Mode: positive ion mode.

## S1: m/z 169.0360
96.9232 : 31 | 98.0354 : 34 <C3H4N3O+> | 100.9924 : 21 | 109.0763 : 22 | 112.8959 : 113 | 119.0017 : 22 | 124.0884 : 35 | 125.1075 : 59 | 126.0299 : 105 <C4H4N3O2+> | 141.0406 : 276 <C4H5N4O2+> | 146.9962 : 23 | 152.0092 : 62 | 154.9415 : 40 | 169.0355 : 1000 <C5H5N4O3+ (precursor)>
Annotation?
Tentatively Uric acid, O=c1[nH]c(=O)c2[nH]c(O)nc2[nH]1 or a related isomer (C5H4N4O3, [M+H]+). This scan alone may not settle the call. tR 21 s.

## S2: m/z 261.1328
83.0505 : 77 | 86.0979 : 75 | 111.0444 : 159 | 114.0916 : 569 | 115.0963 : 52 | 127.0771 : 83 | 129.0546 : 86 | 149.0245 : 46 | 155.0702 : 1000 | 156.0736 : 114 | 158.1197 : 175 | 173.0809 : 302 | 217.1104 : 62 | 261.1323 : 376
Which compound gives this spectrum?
Reads as magnesium adduct ion (MgC12H19N3O2+). tR 29 s.

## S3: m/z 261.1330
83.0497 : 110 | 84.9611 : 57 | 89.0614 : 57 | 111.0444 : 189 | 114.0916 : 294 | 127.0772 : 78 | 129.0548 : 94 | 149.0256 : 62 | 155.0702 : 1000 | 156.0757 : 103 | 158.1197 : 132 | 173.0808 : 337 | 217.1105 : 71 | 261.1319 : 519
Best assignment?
Reads as magnesium adduct ion (MgC12H19N3O2+). tR 35 s.

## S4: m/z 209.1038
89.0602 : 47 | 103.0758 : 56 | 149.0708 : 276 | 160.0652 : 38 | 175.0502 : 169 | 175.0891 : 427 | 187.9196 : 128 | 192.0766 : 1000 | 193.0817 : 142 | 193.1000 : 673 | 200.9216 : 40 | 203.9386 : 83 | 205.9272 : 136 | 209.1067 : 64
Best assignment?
Likely formula C9H12N4O2 ([M+H]+, ion C9H13N4O2+). Some main peaks are unassigned, so the spectrum may be mixed. tR 29 s.

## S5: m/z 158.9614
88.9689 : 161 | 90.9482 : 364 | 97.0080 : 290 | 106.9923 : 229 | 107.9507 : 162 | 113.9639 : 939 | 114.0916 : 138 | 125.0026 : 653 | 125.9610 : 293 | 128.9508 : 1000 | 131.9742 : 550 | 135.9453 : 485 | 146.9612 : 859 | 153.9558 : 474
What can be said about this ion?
Likely inorganic or metal-containing ion. tR 31 s.

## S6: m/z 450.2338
83.0505 : 61 <C5H7O+> | 111.0443 : 109 <C6H7O2+> | 127.0766 : 32 | 155.0702 : 1000 | 156.0758 : 93 | 173.0809 : 254 | 217.1070 : 193 <C10H17O5+> | 389.1805 : 110 <C18H29O9+> | 433.1494 : 48 | 433.2063 : 901 <C20H33O10+> | 434.2102 : 266 | 435.2155 : 32
Which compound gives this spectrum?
Likely 1,4,7,14,17,20-hexaoxacyclohexacosane-8,13,21,26-tetrone, O=C1CCCCC(=O)OCCOCCOC(=O)CCCCC(=O)OCCOCCO1 (C20H32O10, [M+NH4]+). Likely class: Carboxylic acids and derivatives. tR 30 s.
Structure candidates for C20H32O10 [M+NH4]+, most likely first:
- 1,4,7,14,17,20-hexaoxacyclohexacosane-8,13,21,26-tetrone, O=C1CCCCC(=O)OCCOCCOC(=O)CCCCC(=O)OCCOCCO1 (0.74)
- not listed (0.26)

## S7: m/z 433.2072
83.0497 : 69 <C5H7O+> | 111.0443 : 145 <C6H7O2+> | 127.0754 : 45 <C7H11O2+> | 129.0547 : 49 <C6H9O3+> | 155.0702 : 1000 | 156.0735 : 101 | 173.0808 : 218 | 217.1069 : 157 <C10H17O5+> | 389.1801 : 74 <C18H29O9+> | 433.2065 : 321 <C20H33O10+ (precursor)>
What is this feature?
[M+H]+ of C20H32O10; best candidate, uncertain: 1,4,7,14,17,20-hexaoxacyclohexacosane-8,13,21,26-tetrone, O=C1CCCCC(=O)OCCOCCOC(=O)CCCCC(=O)OCCOCCO1. Likely class: Carboxylic acids and derivatives. tR 24 s.
Structure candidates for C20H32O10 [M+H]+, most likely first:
- 1,4,7,14,17,20-hexaoxacyclohexacosane-8,13,21,26-tetrone, O=C1CCCCC(=O)OCCOCCOC(=O)CCCCC(=O)OCCOCCO1 (0.67)
- not listed (0.33)

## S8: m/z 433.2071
83.0496 : 69 <C5H7O+> | 111.0442 : 140 <C6H7O2+> | 127.0754 : 45 <C7H11O2+> | 129.0546 : 50 <C6H9O3+> | 155.0701 : 1000 | 156.0733 : 100 | 173.0806 : 217 | 217.1067 : 147 <C10H17O5+> | 389.1799 : 77 <C18H29O9+> | 433.2062 : 319 <C20H33O10+ (precursor)>
Best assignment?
[M+H]+ of C20H32O10; best candidate, uncertain: 1,4,7,14,17,20-hexaoxacyclohexacosane-8,13,21,26-tetrone, O=C1CCCCC(=O)OCCOCCOC(=O)CCCCC(=O)OCCOCCO1. Likely class: Carboxylic acids and derivatives. tR 37 s.
Structure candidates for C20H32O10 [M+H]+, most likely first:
- 1,4,7,14,17,20-hexaoxacyclohexacosane-8,13,21,26-tetrone, O=C1CCCCC(=O)OCCOCCOC(=O)CCCCC(=O)OCCOCCO1 (0.67)
- not listed (0.33)

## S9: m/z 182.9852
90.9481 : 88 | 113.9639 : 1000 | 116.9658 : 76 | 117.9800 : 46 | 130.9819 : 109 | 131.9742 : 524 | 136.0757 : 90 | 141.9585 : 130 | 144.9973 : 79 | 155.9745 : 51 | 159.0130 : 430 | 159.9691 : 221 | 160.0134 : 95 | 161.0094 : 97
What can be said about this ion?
Likely inorganic or metal-containing ion. tR 29 s.

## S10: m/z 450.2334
83.0504 : 46 <C5H7O+> | 111.0444 : 153 <C6H7O2+> | 155.0702 : 1000 | 156.0737 : 123 | 173.0809 : 216 | 217.1105 : 113 | 389.1810 : 132 <C18H29O9+> | 433.2067 : 680 <C20H33O10+> | 434.2102 : 214 | 435.2211 : 47
Which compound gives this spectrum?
Likely 1,4,7,14,17,20-hexaoxacyclohexacosane-8,13,21,26-tetrone, O=C1CCCCC(=O)OCCOCCOC(=O)CCCCC(=O)OCCOCCO1 (C20H32O10, [M+NH4]+). Likely class: Carboxylic acids and derivatives. tR 24 s.
Structure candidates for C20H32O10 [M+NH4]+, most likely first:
- 1,4,7,14,17,20-hexaoxacyclohexacosane-8,13,21,26-tetrone, O=C1CCCCC(=O)OCCOCCOC(=O)CCCCC(=O)OCCOCCO1 (0.73)
- not listed (0.27)

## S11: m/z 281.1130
88.0770 : 113 <C4H10NO+> | 89.0611 : 375 <C4H9O2+> | 107.0706 : 291 <C4H11O3+> | 114.0926 : 105 <C6H12NO+> | 120.0823 : 47 <C8H10N+> | 147.0574 : 129 <C8H7N2O+> | 175.0530 : 164 <C9H7N2O2+> | 193.0635 : 53 <C9H9N2O3+> | 193.1001 : 291 <C10H13N2O2+> | 219.0761 : 1000 <C11H11N2O3+> | 220.0831 : 102 | 237.0870 : 371 <C11H13N2O4+> | 245.1903 : 161 | 272.8793 : 50
Annotation?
Ion formula probably C13H17N2O5+. This scan alone may not settle the call. tR 36 s.
Structure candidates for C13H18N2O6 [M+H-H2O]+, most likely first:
- Cc1ccc(NC(=O)OCCO)cc1NC(=O)OCCO (0.16)
- not listed (0.84)

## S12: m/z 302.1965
87.0446 : 35 <C4H7O2+> | 102.0916 : 566 <C5H12NO+> | 110.0721 : 54 | 112.0519 : 56 | 114.0925 : 111 <C6H12NO+> | 123.1185 : 165 <C9H15+> | 127.0403 : 54 <C6H7O3+> | 145.0510 : 122 <C6H9O4+> | 155.0718 : 129 | 162.0779 : 159 <C6H12NO4+> | 190.8726 : 35 | 202.1075 : 454 <C9H16NO4+> | 226.8956 : 62 | 302.1956 : 1000 <C15H28NO5+ (precursor)>
What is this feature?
[M+H]+ of C15H27NO5; best candidate, uncertain: CC1(C)CC(O)CC(C)(C)N1CCOC(=O)CCC(=O)O. tR 32 s.
Structure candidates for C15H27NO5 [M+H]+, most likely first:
- CC1(C)CC(O)CC(C)(C)N1CCOC(=O)CCC(=O)O (0.50)
- not listed (0.50)

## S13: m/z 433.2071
83.0496 : 70 <C5H7O+> | 111.0443 : 146 <C6H7O2+> | 127.0754 : 46 <C7H11O2+> | 129.0546 : 51 <C6H9O3+> | 155.0701 : 1000 | 156.0735 : 101 | 173.0807 : 220 | 217.1068 : 154 <C10H17O5+> | 389.1802 : 84 <C18H29O9+> | 433.2064 : 302 <C20H33O10+ (precursor)>
Identity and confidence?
[M+H]+ of C20H32O10; best candidate, uncertain: 1,4,7,14,17,20-hexaoxacyclohexacosane-8,13,21,26-tetrone, O=C1CCCCC(=O)OCCOCCOC(=O)CCCCC(=O)OCCOCCO1. Likely class: Carboxylic acids and derivatives. tR 31 s.
Structure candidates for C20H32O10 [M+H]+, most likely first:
- 1,4,7,14,17,20-hexaoxacyclohexacosane-8,13,21,26-tetrone, O=C1CCCCC(=O)OCCOCCOC(=O)CCCCC(=O)OCCOCCO1 (0.67)
- not listed (0.33)

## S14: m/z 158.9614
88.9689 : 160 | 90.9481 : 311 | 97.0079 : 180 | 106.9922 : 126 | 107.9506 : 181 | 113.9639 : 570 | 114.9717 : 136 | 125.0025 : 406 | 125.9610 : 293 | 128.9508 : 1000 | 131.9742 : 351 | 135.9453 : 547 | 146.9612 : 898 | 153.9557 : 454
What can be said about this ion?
Likely inorganic or metal-containing ion. tR 37 s.

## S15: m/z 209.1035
147.0550 : 41 <C8H7N2O+> | 149.0708 : 273 <C8H9N2O+> | 175.0504 : 102 | 175.0864 : 383 | 187.9165 : 34 | 192.0765 : 1000 <C9H10N3O2+> | 193.0797 : 124 | 193.0970 : 495 | 203.9380 : 40 | 205.9270 : 50 | 209.1030 : 43 <C9H13N4O2+ (precursor)>
Identity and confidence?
Likely formula C9H12N4O2 ([M+H]+, ion C9H13N4O2+). tR 38 s.
Structure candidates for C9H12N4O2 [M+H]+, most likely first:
- [3-(carbamoylamino)-4-methylphenyl]urea, Cc1ccc(NC(N)=O)cc1NC(N)=O (0.41)
- [3-(carbamoylamino)-2-methylphenyl]urea, Cc1c(NC(N)=O)cccc1NC(N)=O (0.03)
- not listed (0.56)

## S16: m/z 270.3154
114.1281 : 34 | 123.0918 : 460 | 127.0867 : 62 | 149.0712 : 33 | 156.1746 : 1000 <C10H22N+> | 157.1782 : 65 | 270.3152 : 424 <C18H40N+ (precursor)>
Identity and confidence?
Ion formula probably C18H40N+. tR 26 s.
Structure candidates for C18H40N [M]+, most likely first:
- dihexyl(dipropyl)azanium, CCCCCC[N+](CCC)(CCC)CCCCCC (0.27)
- not listed (0.73)

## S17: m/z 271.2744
100.1124 : 32 | 114.1279 : 44 <C7H16N+> | 123.0917 : 156 | 156.1746 : 1000 <C10H22N+> | 157.1780 : 141
Identity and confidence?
Likely formula C16H34N2O ([M+H]+, ion C16H35N2O+). Likely class: Carboxylic acids and derivatives. tR 38 s.

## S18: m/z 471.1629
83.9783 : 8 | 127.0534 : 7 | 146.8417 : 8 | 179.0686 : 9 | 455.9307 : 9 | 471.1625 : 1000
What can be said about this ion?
The ion is C20H32KO10+. Another ion of the same compound would help confirm this. tR 30 s.

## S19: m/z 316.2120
81.0704 : 50 <C6H9+> | 102.0929 : 335 <C5H12NO+> | 115.0405 : 69 <C5H7O3+> | 123.0927 : 67 | 123.1182 : 86 <C9H15+> | 155.0709 : 66 | 159.0671 : 207 <C7H11O4+> | 176.0942 : 193 <C7H14NO4+> | 216.0253 : 45 | 216.1262 : 878 <C10H18NO4+> | 217.1279 : 57 | 258.8328 : 59 | 293.8658 : 67 | 316.2118 : 1000 <C16H30NO5+ (precursor)>
Best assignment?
[M+H]+ of C16H29NO5; best candidate, uncertain: COC(=O)CCC(=O)OCCN1C(C)(C)CC(O)CC1(C)C. tR 35 s.
Structure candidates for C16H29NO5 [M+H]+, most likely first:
- COC(=O)CCC(=O)OCCN1C(C)(C)CC(O)CC1(C)C (0.63)
- C=C(CC(=O)OC)OOCCN1C(C)(C)CC(O)CC1(C)C (0.06)
- COC(=O)CCC(=O)OCCN1C(C)(C)CCC(O)C1(C)C (0.03)
- not listed (0.28)

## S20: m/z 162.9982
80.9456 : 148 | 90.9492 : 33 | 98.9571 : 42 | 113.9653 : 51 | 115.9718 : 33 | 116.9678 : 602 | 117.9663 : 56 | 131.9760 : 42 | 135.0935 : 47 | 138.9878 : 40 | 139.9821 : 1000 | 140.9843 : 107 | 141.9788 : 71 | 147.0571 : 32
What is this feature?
Likely inorganic or metal-containing ion. tR 39 s.

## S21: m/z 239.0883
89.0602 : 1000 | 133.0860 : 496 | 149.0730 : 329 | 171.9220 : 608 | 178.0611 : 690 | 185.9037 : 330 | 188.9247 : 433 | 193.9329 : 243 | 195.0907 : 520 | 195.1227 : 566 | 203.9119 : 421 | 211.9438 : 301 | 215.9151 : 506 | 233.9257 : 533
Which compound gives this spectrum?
Ion formula probably C10H16NaO5+. Another ion of the same compound would help confirm this. Some main peaks are unassigned, so the spectrum may be mixed. tR 35 s.

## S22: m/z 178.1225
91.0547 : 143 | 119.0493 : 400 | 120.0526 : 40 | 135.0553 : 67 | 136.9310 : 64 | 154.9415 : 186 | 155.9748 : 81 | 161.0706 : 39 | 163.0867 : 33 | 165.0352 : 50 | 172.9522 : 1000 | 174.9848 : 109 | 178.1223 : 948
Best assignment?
Ion formula probably C11H16NO+. tR 38 s.

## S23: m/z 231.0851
84.9610 : 12 | 85.0289 : 57 <C4H5O2+> | 86.0605 : 68 <C4H8NO+> | 87.0452 : 8 <C4H7O2+> | 116.1071 : 16 | 171.0652 : 23 <C7H8N4Na+> | 173.0831 : 14 | 188.0792 : 14 <C8H11N3NaO+> | 192.9128 : 9 | 208.9591 : 43 | 210.9240 : 9 | 214.0583 : 103 <C9H9N3NaO2+> | 215.0649 : 11 | 231.0850 : 1000 <C9H12N4NaO2+ (precursor)>
What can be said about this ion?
Likely formula C9H12N4O2 ([M+Na]+, ion C9H12N4NaO2+). This scan alone may not settle the call. tR 40 s.

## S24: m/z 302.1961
81.0711 : 27 <C6H9+> | 84.0819 : 25 <C5H10N+> | 85.0658 : 19 | 102.0917 : 568 <C5H12NO+> | 103.0956 : 26 | 123.1169 : 171 <C9H15+> | 128.1080 : 21 | 145.0511 : 79 <C6H9O4+> | 155.0721 : 55 | 162.0760 : 135 <C6H12NO4+> | 202.1072 : 503 <C9H16NO4+> | 203.1123 : 40 | 226.8963 : 44 | 302.1957 : 1000 <C15H28NO5+ (precursor)>
Best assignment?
[M+H]+ of C15H27NO5; best candidate, uncertain: CC1(C)CC(O)CC(C)(C)N1CCOC(=O)CCC(=O)O. tR 37 s.
Structure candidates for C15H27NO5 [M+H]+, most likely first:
- CC1(C)CC(O)CC(C)(C)N1CCOC(=O)CCC(=O)O (0.53)
- not listed (0.47)

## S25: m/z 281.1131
89.0602 : 336 <C4H9O2+> | 107.0706 : 321 <C4H11O3+> | 110.0725 : 104 | 114.0928 : 137 <C6H12NO+> | 120.0822 : 133 <C8H10N+> | 136.0634 : 64 | 149.0724 : 54 <C8H9N2O+> | 175.0525 : 148 <C9H7N2O2+> | 193.0968 : 303 <C10H13N2O2+> | 219.0762 : 1000 <C11H11N2O3+> | 220.0825 : 128 | 237.0869 : 387 <C11H13N2O4+> | 245.1858 : 251 | 272.8778 : 54
Which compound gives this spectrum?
Ion formula probably C13H17N2O5+. Likely class: Benzene and substituted derivatives. tR 30 s.
Structure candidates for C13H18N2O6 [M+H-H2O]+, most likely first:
- Cc1ccc(NC(=O)OCCO)cc1NC(=O)OCCO (0.26)
- not listed (0.74)

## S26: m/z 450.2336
83.0504 : 38 | 111.0443 : 139 <C6H7O2+> | 155.0701 : 1000 | 156.0736 : 97 | 173.0833 : 224 | 217.1069 : 203 <C10H17O5+> | 389.1808 : 111 <C18H29O9+> | 433.2066 : 917 <C20H33O10+> | 434.2095 : 258 | 435.2204 : 43
Identity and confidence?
Likely 1,4,7,14,17,20-hexaoxacyclohexacosane-8,13,21,26-tetrone, O=C1CCCCC(=O)OCCOCCOC(=O)CCCCC(=O)OCCOCCO1 (C20H32O10, [M+NH4]+). Likely class: Carboxylic acids and derivatives. tR 36 s.
Structure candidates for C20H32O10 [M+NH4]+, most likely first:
- 1,4,7,14,17,20-hexaoxacyclohexacosane-8,13,21,26-tetrone, O=C1CCCCC(=O)OCCOCCOC(=O)CCCCC(=O)OCCOCCO1 (0.74)
- not listed (0.26)

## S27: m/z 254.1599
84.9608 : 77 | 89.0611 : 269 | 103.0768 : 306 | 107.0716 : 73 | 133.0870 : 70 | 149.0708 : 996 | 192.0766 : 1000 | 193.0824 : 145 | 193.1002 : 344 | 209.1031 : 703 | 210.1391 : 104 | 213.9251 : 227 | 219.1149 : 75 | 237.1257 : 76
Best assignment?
Precursor loses C2H7N to 209.1031. Low-mass fragments fit 89.0611 C4H9O2+. Commonly read as 89.0611 (polyethylene glycol unit), though other structures fit. No confident formula. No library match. tR 32 s.

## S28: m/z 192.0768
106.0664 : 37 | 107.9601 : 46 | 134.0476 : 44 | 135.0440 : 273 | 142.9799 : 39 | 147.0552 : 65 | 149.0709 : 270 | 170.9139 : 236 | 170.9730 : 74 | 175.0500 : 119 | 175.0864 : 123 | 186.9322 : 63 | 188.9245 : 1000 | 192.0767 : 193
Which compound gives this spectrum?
Ion formula probably C9H10N3O2+. Some main peaks are unassigned, so the spectrum may be mixed. tR 37 s.

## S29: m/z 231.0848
84.9610 : 40 | 85.0289 : 107 <C4H5O2+> | 86.0605 : 223 <C4H8NO+> | 99.0452 : 24 <C5H7O2+> | 116.1071 : 52 | 171.0674 : 70 <C9H7N4+> | 173.0826 : 32 | 178.9506 : 14 | 192.9124 : 20 | 208.8904 : 28 | 208.9587 : 116 | 210.9241 : 27 | 214.0587 : 46 <C9H9N3NaO2+> | 231.0846 : 1000 <C9H12N4NaO2+ (precursor)>
Which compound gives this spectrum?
Likely formula C9H12N4O2 ([M+Na]+, ion C9H12N4NaO2+). This scan alone may not settle the call. tR 34 s.

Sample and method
Source: Homo sapiens
MS platform: Q Exactive
Preparation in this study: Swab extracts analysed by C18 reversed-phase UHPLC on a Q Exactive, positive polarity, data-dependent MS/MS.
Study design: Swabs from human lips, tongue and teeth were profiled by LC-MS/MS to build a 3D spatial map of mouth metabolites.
Material: mouth swab
Method: C18 RP-UHPLC, Q Exactive, positive mode
Title: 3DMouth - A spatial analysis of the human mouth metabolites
